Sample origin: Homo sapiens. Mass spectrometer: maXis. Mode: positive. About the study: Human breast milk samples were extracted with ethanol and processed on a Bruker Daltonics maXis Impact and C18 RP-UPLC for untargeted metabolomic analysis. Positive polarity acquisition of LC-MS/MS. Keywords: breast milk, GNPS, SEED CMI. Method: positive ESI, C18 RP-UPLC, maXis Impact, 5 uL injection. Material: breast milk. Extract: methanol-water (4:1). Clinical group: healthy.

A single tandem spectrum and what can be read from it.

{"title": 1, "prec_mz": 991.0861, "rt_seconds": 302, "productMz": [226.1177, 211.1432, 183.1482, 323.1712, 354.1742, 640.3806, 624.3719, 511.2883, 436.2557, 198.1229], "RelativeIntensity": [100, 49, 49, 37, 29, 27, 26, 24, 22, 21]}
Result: No confident formula. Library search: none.
